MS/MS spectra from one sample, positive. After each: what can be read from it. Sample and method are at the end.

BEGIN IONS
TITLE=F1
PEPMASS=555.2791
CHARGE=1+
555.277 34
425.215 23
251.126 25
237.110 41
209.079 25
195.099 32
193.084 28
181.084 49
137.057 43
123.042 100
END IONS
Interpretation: Likely formula C26H44O11 ([M+Na]+, ion C26H44NaO11+). Elutes at 645 s.
Annotated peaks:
m/z 123.042 C5H8NaO2+
m/z 137.057 C6H10NaO2+
m/z 181.084 C8H14NaO3+
m/z 193.084 C9H14NaO3+
m/z 195.099 C9H16NaO3+
m/z 209.079 C9H14NaO4+
m/z 237.110 C11H18NaO4+
m/z 251.126 C12H20NaO4+
m/z 425.215 C20H34NaO8+
m/z 555.277 precursor

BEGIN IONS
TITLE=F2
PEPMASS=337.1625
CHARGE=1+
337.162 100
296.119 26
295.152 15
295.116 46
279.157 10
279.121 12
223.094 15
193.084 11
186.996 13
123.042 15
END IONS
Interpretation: Best ion formula, uncertain: C16H26NaO6+. Elutes at 645 s.
Annotated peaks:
m/z 123.042 C5H8NaO2+
m/z 193.084 C9H14NaO3+
m/z 223.094 C10H16NaO4+
m/z 279.121 C13H20NaO5+ (loss of C3H6O)
m/z 279.157 C14H24NaO4+ (loss of C2H2O2)
m/z 295.116 C13H20NaO6+ (loss of C3H6)
m/z 295.152 C14H24NaO5+ (loss of C2H2O)
m/z 337.162 precursor

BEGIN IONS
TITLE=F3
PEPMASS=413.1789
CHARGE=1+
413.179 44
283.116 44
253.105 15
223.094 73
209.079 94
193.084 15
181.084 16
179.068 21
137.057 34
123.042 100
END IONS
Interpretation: Likely formula C18H30O9 ([M+Na]+, ion C18H30NaO9+). Elutes at 646 s.
Annotated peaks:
m/z 123.042 C5H8NaO2+
m/z 137.057 C6H10NaO2+
m/z 179.068 C8H12NaO3+
m/z 181.084 C8H14NaO3+
m/z 193.084 C9H14NaO3+
m/z 209.079 C9H14NaO4+
m/z 223.094 C10H16NaO4+
m/z 253.105 C11H18NaO5+
m/z 283.116 C12H20NaO6+
m/z 413.179 precursor

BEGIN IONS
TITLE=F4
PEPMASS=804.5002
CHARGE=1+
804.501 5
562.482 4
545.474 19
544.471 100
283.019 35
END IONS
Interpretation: Likely the lipid PI-Cer 33:1;O3 (C39H76NO12P, [M+Na]+). This ion alone may not settle the call. Elutes at 647 s.
Annotated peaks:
m/z 283.019 C6H13NaO9P+
m/z 544.471 C33H63NNaO3+
m/z 804.501 precursor

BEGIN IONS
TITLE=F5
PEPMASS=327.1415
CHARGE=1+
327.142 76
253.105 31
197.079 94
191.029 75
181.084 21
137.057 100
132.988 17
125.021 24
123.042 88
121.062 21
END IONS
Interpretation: Likely formula C14H24O7 ([M+Na]+, ion C14H24NaO7+). Elutes at 648 s.
Annotated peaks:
m/z 121.062 C6H10NaO+
m/z 123.042 C5H8NaO2+
m/z 125.021 C4H6NaO3+
m/z 137.057 C6H10NaO2+
m/z 181.084 C8H14NaO3+
m/z 197.079 C8H14NaO4+
m/z 253.105 C11H18NaO5+ (loss of C3H6O2)
m/z 327.142 precursor

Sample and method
Species: Flavobacterium sp. GV030
Acquired on: Q Exactive
Medium: R2A
Material: culture supernatant
Strain: Flavobacterium sp. GV030
Extract: methanol-water (1:1)
Method: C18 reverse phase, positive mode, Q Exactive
Project: Populus trees 153 microbial isolates
Repository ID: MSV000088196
